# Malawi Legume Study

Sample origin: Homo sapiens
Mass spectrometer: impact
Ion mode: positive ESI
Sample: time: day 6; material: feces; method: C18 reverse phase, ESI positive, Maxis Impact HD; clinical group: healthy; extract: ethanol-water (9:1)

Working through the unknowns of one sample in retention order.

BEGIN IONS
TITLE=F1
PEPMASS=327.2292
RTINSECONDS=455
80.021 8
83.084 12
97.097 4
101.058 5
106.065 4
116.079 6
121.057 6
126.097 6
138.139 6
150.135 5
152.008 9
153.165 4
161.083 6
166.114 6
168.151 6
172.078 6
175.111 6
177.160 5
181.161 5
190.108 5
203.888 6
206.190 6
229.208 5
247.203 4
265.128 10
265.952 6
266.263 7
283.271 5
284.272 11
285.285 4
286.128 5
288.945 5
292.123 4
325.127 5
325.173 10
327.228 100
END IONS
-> Ion formula probably C20H32NaO2+. This ion alone may not settle the call.

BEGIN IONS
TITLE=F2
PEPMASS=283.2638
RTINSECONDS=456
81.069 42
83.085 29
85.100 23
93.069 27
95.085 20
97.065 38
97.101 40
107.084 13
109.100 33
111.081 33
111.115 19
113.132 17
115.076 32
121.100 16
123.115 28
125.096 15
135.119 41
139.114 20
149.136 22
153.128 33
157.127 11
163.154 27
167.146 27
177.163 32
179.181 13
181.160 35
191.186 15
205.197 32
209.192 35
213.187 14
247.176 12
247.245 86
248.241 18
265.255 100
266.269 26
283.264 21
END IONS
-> Main product ions: 265.255 C18H33O+, 97.101 C7H13+, 81.069 C6H9+. A weak lead: FA 18:1, C18H34O2, [M+H]+.

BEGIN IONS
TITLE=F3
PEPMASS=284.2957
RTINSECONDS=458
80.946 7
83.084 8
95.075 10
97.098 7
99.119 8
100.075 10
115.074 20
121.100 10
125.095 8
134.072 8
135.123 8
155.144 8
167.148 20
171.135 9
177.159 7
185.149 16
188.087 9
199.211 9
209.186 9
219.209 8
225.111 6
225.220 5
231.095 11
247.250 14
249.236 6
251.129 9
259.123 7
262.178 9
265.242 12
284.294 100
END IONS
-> Peaks explained: 155.144 C10H19O+, 121.100 C9H13+, 100.075 C5H10NO+, 83.084 C6H11+. Ion formula probably C18H38NO+.

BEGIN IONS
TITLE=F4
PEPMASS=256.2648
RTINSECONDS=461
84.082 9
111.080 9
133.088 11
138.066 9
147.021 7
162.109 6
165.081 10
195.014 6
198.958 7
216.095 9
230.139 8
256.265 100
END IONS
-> Ion formula C16H34NO+; adduct and structure open. This scan alone may not settle the call.

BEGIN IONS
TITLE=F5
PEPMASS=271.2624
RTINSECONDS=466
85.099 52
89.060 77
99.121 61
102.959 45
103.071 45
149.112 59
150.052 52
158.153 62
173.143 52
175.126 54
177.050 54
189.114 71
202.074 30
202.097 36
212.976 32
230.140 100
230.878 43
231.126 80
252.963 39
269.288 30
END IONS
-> Ion formula C17H35O2+; adduct and structure open. This scan alone may not settle the call.

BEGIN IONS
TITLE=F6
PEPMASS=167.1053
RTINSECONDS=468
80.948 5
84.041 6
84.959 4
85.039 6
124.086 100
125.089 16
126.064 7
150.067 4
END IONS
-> Unassigned.

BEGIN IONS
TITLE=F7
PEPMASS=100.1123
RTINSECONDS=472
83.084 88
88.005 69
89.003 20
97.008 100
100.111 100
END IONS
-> Ion formula C6H14N+; adduct and structure open.

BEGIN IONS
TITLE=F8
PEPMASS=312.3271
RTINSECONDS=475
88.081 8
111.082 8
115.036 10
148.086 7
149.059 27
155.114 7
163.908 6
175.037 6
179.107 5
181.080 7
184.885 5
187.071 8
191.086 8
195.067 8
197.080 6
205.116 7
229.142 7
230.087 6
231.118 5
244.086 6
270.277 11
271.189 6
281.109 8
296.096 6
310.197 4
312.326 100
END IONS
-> Ion formula probably C20H42NO+. This scan alone may not settle the call.

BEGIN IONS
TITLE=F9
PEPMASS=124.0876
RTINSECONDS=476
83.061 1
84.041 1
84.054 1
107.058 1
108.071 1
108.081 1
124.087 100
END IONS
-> Ion formula probably C6H10N3+. This scan alone may not settle the call.

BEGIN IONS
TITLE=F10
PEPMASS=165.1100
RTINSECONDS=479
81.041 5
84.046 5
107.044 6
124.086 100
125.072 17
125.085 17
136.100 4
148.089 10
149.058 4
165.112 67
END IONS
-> Ion formula probably C6H14N4Na+. This spectrum alone may not be enough to confirm it.

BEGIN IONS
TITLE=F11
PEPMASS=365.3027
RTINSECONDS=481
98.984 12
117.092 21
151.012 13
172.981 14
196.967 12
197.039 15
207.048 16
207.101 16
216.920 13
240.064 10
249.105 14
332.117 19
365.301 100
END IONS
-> Ion formula probably C21H42NaO3+. This ion alone may not settle the call.

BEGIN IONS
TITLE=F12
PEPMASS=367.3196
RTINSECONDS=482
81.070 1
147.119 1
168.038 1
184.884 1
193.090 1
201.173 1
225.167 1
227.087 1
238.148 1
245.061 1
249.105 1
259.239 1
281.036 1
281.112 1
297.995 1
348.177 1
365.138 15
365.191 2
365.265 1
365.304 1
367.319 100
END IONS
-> Ion formula probably C23H43O3+. This scan alone may not settle the call.

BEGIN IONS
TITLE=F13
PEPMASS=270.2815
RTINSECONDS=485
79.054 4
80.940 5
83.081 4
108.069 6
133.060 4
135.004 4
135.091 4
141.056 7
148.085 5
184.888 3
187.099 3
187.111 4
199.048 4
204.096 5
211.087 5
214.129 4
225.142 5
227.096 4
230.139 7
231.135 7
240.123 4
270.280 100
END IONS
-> Ion formula probably C17H36NO+. This scan alone may not settle the call.

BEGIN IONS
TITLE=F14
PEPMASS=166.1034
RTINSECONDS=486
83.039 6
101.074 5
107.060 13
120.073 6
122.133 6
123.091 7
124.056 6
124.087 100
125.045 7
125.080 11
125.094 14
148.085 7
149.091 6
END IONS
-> No confident match or formula.

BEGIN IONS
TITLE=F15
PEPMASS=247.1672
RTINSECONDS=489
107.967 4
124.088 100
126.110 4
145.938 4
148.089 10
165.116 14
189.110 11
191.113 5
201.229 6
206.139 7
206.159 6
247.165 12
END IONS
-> Ion formula C12H19N6+; adduct and structure open. This scan alone may not settle the call.

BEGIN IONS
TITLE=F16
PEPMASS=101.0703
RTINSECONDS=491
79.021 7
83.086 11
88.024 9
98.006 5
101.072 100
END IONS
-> Ion formula probably C4H9N2O+. This scan alone may not settle the call.
